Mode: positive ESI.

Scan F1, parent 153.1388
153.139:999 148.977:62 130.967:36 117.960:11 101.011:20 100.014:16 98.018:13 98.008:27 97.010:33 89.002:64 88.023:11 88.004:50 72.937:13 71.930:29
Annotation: Ion formula probably C9H17N2+. Another ion of the same compound would help confirm this. RT 12.1 min.

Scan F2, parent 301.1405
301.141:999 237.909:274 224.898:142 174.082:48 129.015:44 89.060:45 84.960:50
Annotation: Composition C16H22NaO4+; not identified further. Another ion of the same compound would help confirm this. RT 12.6 min.

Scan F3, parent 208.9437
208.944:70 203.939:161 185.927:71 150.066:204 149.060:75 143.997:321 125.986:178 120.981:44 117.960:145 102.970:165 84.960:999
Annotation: Reads as inorganic or metal-containing ion. Confidence 0.80. RT 12.6 min.

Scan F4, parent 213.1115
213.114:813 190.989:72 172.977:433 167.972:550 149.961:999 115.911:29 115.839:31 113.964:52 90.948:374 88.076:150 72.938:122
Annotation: Reads as inorganic or metal-containing ion. Confidence 0.80. RT 12.6 min.

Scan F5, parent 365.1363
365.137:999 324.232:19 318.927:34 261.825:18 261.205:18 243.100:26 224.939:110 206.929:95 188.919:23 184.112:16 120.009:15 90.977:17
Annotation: Ion formula probably C20H22NaO5+. Another ion of the same compound would help confirm this. RT 12.2 min.

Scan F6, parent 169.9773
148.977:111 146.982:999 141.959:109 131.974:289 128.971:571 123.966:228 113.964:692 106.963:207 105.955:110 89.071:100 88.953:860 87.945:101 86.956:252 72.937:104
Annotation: Reads as inorganic or metal-containing ion. Confidence 0.80. RT 12.6 min.

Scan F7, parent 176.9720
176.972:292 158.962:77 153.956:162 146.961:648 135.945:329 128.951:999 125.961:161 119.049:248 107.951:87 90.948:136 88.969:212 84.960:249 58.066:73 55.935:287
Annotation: Reads as inorganic or metal-containing ion. Confidence 0.80. RT 12.4 min.

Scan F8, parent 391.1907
391.191:493[C25H27O4+ (precursor)] 344.707:22 336.131:27 335.128:481[C21H19O4+ loss of C4H8] 323.129:130[C20H19O4+ loss of C5H8] 279.065:244[C17H11O4+] 267.065:240[C16H11O4+] 167.034:135[C8H7O4+] 150.027:22 149.023:999[C8H5O3+] 118.091:25 71.086:131[C5H11+] 69.070:84[C5H9+] 57.070:107[C4H9+]
Annotation: [M+H]+ of C25H26O4; a weak lead is Erysubin F, CC(C)=CCc1cc(-c2coc3c(CC=C(C)C)c(O)ccc3c2=O)ccc1O or something close to it. Likely class: Isoflavonoids. Confidence 0.70. RT 12.1 min.

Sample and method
Instrument: Q-Exactive plus
Preparation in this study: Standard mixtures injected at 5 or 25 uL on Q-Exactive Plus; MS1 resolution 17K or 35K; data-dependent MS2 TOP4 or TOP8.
Run type: standard
Dose: concentration level 4
Method: MS1 resolution 17K, TOP4
Material: NIH standard mixture
Data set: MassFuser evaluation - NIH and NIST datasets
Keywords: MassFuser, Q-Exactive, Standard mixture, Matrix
